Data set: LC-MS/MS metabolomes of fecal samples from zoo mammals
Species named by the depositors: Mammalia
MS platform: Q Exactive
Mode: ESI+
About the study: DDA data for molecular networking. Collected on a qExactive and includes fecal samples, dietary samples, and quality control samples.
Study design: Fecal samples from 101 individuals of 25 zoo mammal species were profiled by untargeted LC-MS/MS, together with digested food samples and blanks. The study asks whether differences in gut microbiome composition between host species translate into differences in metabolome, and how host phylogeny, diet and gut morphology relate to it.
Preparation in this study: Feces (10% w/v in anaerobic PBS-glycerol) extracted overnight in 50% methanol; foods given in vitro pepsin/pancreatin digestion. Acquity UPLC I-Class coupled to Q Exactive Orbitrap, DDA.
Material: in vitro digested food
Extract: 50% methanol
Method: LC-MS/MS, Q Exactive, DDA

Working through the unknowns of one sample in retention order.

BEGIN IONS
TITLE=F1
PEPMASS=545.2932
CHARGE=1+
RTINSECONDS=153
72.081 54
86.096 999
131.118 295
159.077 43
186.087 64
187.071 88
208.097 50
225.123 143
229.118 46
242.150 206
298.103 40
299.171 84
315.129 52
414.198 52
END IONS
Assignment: Tentative composition C23H41N6O9+. (p = 0.52).
Peaks:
  72.081: C4H10N+
  86.096: C5H12N+
  131.118: C6H15N2O+
  159.077: C6H11N2O3+
  186.087: C7H12N3O3+
  187.071: C7H11N2O4+
  208.097: C11H14NO3+
  225.123: C11H17N2O3+
  229.118: C10H17N2O4+
  242.150: C11H20N3O3+
  298.103: C12H16N3O6+
  299.171: C13H23N4O4+
  315.129: C12H19N4O6+
  414.198: C17H28N5O7+

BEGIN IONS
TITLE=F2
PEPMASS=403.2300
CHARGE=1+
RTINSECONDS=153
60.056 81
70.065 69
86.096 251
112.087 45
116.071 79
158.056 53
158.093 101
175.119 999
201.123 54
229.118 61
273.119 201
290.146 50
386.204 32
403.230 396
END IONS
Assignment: Tentatively Asp-Ile-Arg, CCC(C)C(NC(=O)C(N)CC(=O)O)C(=O)NC(CCCN=C(N)N)C(=O)O or a related isomer (C16H30N6O6, [M+H]+). (p = 0.51).
Peaks:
  70.065: C4H8N+
  86.096: C5H12N+
  112.087: C5H10N3+
  116.071: C5H10NO2+
  158.056: C5H8N3O3+
  158.093: C6H12N3O2+
  175.119: C6H15N4O2+
  201.123: C9H17N2O3+
  229.118: C10H17N2O4+
  273.119: C10H17N4O5+
  290.146: C10H20N5O5+
  403.230: precursor

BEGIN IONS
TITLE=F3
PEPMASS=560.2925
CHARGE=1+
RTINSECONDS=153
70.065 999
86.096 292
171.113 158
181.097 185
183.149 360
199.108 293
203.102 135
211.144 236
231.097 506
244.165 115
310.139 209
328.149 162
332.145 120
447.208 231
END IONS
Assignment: Likely formula C24H41N5O10 ([M+H]+, ion C24H42N5O10+). (p = 0.74).
Peaks:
  70.065: C4H8N+
  86.096: C5H12N+
  171.113: C8H15N2O2+
  181.097: C9H13N2O2+
  183.149: C10H19N2O+
  199.108: C9H15N2O3+
  203.102: C8H15N2O4+
  211.144: C11H19N2O2+
  231.097: C9H15N2O5+
  244.165: C11H22N3O3+
  310.139: C14H20N3O5+
  328.149: C14H22N3O6+
  332.145: C13H22N3O7+
  447.208: C18H31N4O9+
